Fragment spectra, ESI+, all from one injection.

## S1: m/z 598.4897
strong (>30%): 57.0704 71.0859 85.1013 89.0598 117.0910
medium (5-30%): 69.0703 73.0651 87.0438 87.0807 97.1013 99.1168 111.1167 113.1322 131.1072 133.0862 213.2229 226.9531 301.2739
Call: Tentatively CCCCCCCCCCCCCCCOCCOCCOCCOCCOCCOCCOCCOCCO or a related isomer (C31H64O9, [M+NH4]+). tR 7.7 min.
Possible structures for C31H64O9 [M+NH4]+ (probability): CCCCCCCCCCCCCCCOCCOCCOCCOCCOCCOCCOCCOCCO 0.62; other 0.38
Peaks: 57.0704 C4H9+; 69.0703 C5H9+; 71.0859 C5H11+; 73.0651 C4H9O+; 85.1013 C6H13+; 87.0438 C4H7O2+; 87.0807 C5H11O+; 97.1013 C7H13+; 99.1168 C7H15+; 111.1167 C8H15+; 113.1322 C8H17+; 117.0910 C6H13O2+; 131.1072 C7H15O2+; 301.2739 C18H37O3+

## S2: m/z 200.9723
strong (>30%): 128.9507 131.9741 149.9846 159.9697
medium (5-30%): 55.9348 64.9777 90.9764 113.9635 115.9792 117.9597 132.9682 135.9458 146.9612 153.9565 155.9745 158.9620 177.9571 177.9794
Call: Reads as inorganic or metal-containing ion. tR 7.1 min.

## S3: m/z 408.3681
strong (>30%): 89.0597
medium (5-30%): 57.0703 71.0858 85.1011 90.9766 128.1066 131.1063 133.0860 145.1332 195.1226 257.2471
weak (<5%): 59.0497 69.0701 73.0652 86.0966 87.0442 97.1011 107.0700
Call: Tentatively 2-[2-[2-(2-tetradecoxyethoxy)ethoxy]ethoxy]ethanol, CCCCCCCCCCCCCCOCCOCCOCCOCCO or a related isomer (C22H46O5, [M+NH4]+). tR 7.6 min.
Possible structures for C22H46O5 [M+NH4]+ (probability): 2-[2-[2-(2-tetradecoxyethoxy)ethoxy]ethoxy]ethanol, CCCCCCCCCCCCCCOCCOCCOCCOCCO 0.67; other 0.33
Peaks: 57.0703 C4H9+; 71.0858 C5H11+; 85.1011 C6H13+; 131.1063 C7H15O2+; 195.1226 C8H19O5+

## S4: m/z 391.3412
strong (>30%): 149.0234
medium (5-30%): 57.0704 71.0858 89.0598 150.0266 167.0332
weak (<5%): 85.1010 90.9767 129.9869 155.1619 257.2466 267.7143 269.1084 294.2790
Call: Ion formula probably C22H47O5+. tR 7.7 min.

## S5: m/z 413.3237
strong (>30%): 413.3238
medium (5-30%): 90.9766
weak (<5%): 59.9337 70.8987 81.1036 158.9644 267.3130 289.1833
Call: Composition C22H46NaO5+; not identified further. Another ion of the same compound would help confirm this. tR 7.6 min.

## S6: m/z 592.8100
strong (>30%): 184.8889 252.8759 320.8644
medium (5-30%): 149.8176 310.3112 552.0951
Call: Reads as inorganic or metal-containing ion. tR 8.0 min.

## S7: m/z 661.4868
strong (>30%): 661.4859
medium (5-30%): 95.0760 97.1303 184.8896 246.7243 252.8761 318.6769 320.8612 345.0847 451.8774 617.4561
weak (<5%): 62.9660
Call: Ion formula probably C34H70NaO10+. Another ion of the same compound would help confirm this. tR 7.9 min.

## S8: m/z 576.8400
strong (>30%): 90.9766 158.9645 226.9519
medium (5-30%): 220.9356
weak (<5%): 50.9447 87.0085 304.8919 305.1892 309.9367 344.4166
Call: Reads as inorganic or metal-containing ion. tR 7.4 min.

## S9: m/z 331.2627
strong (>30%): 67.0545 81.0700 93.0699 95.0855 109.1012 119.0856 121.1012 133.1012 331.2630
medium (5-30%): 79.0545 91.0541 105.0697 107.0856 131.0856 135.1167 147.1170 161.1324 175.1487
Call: A weak lead: FA 22:4;O, C22H36O3, [M+H-H2O]+. tR 7.8 min.
Peaks: 67.0545 C5H7+; 79.0545 C6H7+; 81.0700 C6H9+; 91.0541 C7H7+; 93.0699 C7H9+; 95.0855 C7H11+; 105.0697 C8H9+; 107.0856 C8H11+; 109.1012 C8H13+; 119.0856 C9H11+; 121.1012 C9H13+; 131.0856 C10H11+; 133.1012 C10H13+ (loss of C12H22O2); 135.1167 C10H15+ (loss of C12H20O2); 147.1170 C11H15+ (loss of C11H20O2); 161.1324 C12H17+ (loss of C10H18O2); 175.1487 C13H19+ (loss of C9H16O2); 331.2630 C22H35O2+ precursor

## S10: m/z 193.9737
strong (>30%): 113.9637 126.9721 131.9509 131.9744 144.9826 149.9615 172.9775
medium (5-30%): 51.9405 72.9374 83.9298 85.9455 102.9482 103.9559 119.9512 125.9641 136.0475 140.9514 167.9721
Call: Reads as inorganic or metal-containing ion. tR 7.3 min.

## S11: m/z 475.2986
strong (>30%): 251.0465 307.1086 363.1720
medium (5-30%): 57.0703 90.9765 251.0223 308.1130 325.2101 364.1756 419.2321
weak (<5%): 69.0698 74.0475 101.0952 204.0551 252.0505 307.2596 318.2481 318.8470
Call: [M+H]+ of C28H43O4P; best candidate, uncertain: bis(2,4-ditert-butylphenyl) hydrogen phosphate, CC(C)(C)c1ccc(OP(=O)(O)Oc2ccc(C(C)(C)C)cc2C(C)(C)C)c(C(C)(C)C)c1. Likely class: Organic phosphoric acids and derivatives. tR 7.7 min.
Possible structures for C28H43O4P [M+H]+ (probability): bis(2,4-ditert-butylphenyl) hydrogen phosphate, CC(C)(C)c1ccc(OP(=O)(O)Oc2ccc(C(C)(C)C)cc2C(C)(C)C)c(C(C)(C)C)c1 0.56; other 0.44
Peaks: 57.0703 C4H9+; 251.0465 C12H12O4P+; 307.1086 C16H20O4P+ (loss of C12H24); 363.1720 C20H28O4P+ (loss of C8H16)

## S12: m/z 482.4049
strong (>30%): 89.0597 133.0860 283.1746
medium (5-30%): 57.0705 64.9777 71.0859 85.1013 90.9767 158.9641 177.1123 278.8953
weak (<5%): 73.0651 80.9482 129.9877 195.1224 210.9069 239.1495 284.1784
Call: Ion C25H56NO7+, likely [M+NH4]+ of C25H52O7; structure open. tR 7.2 min.
Possible structures for C25H52O7 [M+NH4]+ (probability): CCCCCCCCCCCCCOCCOCCOCCOCCOCCOCCO 0.27; CCCCCCCCCCCC(C)OCCOCCOCCOCCOCCOCCO (in silico) 0.08; other 0.65
Peaks: 57.0705 C4H9+; 71.0859 C5H11+; 85.1013 C6H13+; 283.1746 C12H27O7+ (loss of C13H29N)

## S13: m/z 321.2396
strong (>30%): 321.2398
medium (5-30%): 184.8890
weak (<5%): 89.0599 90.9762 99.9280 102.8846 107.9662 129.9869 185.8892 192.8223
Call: Composition C18H34NaO3+; not identified further. Another ion of the same compound would help confirm this. tR 7.0 min.

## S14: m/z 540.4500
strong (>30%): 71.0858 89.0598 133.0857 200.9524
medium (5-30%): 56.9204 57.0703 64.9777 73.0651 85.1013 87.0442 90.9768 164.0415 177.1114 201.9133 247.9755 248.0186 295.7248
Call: Low-mass fragments fit 133.0857 C6H13O3+, 89.0598 C4H9O2+, 87.0442 C4H7O2+, 85.1013 C6H13+, 73.0651 C4H9O+, 71.0858 C5H11+, 57.0703 C4H9+. tR 7.7 min.

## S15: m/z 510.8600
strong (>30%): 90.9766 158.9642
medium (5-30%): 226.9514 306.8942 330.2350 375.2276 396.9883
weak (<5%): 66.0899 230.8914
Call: Reads as inorganic or metal-containing ion. tR 7.9 min.

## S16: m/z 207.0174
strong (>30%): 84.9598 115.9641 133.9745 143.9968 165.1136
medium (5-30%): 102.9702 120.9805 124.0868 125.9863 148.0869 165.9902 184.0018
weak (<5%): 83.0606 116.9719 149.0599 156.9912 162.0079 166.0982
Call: Reads as inorganic or metal-containing ion. This scan alone may not settle the call. tR 7.6 min.

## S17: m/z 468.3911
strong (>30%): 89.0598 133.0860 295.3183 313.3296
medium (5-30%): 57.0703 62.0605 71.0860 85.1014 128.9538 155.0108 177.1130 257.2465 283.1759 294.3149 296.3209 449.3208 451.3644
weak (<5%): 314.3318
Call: Ion formula probably C24H54NO7+. This scan alone may not settle the call. tR 7.0 min.
Possible structures for C24H50O7 [M+NH4]+ (probability): Hexaethylene glycol monododecyl ether, CCCCCCCCCCCCOCCOCCOCCOCCOCCOCCO 0.06; CCCCCCCCCCC(C)OCCOCCOCCOCCOCCOCCO (in silico) 0.04; other 0.90
Peaks: 57.0703 C4H9+; 71.0860 C5H11+; 85.1014 C6H13+; 283.1759 C12H27O7+ (loss of C12H27N); 451.3644 C24H51O7+ (loss of NH3)

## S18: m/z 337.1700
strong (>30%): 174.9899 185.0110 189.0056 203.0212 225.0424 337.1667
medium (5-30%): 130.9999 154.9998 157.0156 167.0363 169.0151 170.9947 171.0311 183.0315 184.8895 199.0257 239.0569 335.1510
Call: Probably not a sample metabolite as such: nickel adduct ion, NiC15H35O2S+. tR 7.7 min.

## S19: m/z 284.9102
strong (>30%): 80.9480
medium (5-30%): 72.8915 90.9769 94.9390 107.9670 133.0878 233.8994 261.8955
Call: Reads as inorganic or metal-containing ion. tR 7.3 min.

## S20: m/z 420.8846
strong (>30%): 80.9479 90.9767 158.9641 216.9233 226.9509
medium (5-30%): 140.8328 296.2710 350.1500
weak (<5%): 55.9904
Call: Reads as inorganic or metal-containing ion. tR 7.8 min.

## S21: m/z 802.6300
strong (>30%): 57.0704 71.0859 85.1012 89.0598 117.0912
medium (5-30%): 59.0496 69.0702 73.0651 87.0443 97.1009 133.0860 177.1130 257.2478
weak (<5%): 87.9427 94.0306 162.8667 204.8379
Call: Low-mass fragments fit 133.0860 C6H13O3+, 117.0912 C6H13O2+, 97.1009 C7H13+, 89.0598 C4H9O2+, 87.0443 C4H7O2+, 85.1012 C6H13+, 73.0651 C4H9O+, 71.0859 C5H11+, 69.0702 C5H9+, 59.0496 C3H7O+, 57.0704 C4H9+. tR 8.0 min.

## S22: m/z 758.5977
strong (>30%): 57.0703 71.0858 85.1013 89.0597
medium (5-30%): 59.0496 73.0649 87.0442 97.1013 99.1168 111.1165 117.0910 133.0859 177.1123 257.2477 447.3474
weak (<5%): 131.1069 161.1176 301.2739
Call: Ion C39H84NO12+, likely [M+NH4]+ of C39H80O12; structure open. tR 8.0 min.
Possible structures for C39H80O12 [M+NH4]+ (probability): CCCCCCCCCCCCOCC(C)OCC(C)OCC(C)OCC(C)OCC(C)OCCOCCOCCOCCOCCOCCO 0.49; other 0.51
Peaks: 57.0703 C4H9+; 59.0496 C3H7O+; 71.0858 C5H11+; 73.0649 C4H9O+; 85.1013 C6H13+; 87.0442 C4H7O2+; 89.0597 C4H9O2+; 97.1013 C7H13+; 99.1168 C7H15+; 111.1165 C8H15+; 117.0910 C6H13O2+; 133.0859 C6H13O3+; 177.1123 C8H17O4+; 257.2477 C16H33O2+

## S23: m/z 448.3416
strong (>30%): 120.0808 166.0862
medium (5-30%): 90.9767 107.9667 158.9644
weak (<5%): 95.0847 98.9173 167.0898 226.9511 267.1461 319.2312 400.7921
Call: Ion formula probably C27H46NO4+. Another ion of the same compound would help confirm this. tR 7.0 min.
Peaks: 120.0808 C8H10N+; 166.0862 C9H12NO2+

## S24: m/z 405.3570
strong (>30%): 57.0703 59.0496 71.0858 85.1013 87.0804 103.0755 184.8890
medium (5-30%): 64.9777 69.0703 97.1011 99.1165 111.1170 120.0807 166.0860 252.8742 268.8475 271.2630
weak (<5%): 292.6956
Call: Candidate ion formulas, none certain: C23H49O5+ (73% of fragment height). Top candidate: [M+H]+ of C23H48O5. If C23H49O5+: fragments: 271.2630 C17H35O2+, 111.1170 C8H15+, 103.0755 C5H11O2+, 99.1165 C7H15+, 97.1011 C7H13+, 87.0804 C5H11O+, 85.1013 C6H13+, 71.0858 C5H11+, 69.0703 C5H9+, 59.0496 C3H7O+, 57.0703 C4H9+. tR 8.0 min.

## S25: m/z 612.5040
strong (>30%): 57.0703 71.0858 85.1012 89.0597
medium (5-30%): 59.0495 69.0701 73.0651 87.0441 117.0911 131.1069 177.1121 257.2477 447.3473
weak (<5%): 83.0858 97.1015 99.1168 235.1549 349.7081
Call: Tentatively CCCCCCCCCCCCOCCOCCOCCOCCOCCOCCOCCOCCOCCCC or a related isomer (C32H66O9, [M+NH4]+). Likely class: Organooxygen compounds. tR 7.9 min.
Possible structures for C32H66O9 [M+NH4]+ (probability): CCCCCCCCCCCCOCCOCCOCCOCCOCCOCCOCCOCCOCCCC 0.63; CCCCCCCCCCCCCCCCOCCOCCOCCOCCOCCOCCOCCOCCO 0.04; other 0.33
Peaks: 57.0703 C4H9+; 59.0495 C3H7O+; 69.0701 C5H9+; 71.0858 C5H11+; 73.0651 C4H9O+; 85.1012 C6H13+; 87.0441 C4H7O2+; 117.0911 C6H13O2+; 131.1069 C7H15O2+; 257.2477 C16H33O2+

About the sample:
Sample origin: Homo sapiens
MS platform: Q Exactive
Preparation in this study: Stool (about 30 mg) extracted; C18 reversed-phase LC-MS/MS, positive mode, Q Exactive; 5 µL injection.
Sample: material: feces; clinical group: inflammatory bowel disease; method: C18 reversed-phase, positive mode, Q Exactive
Title: SEED - Hyperbaric
MassIVE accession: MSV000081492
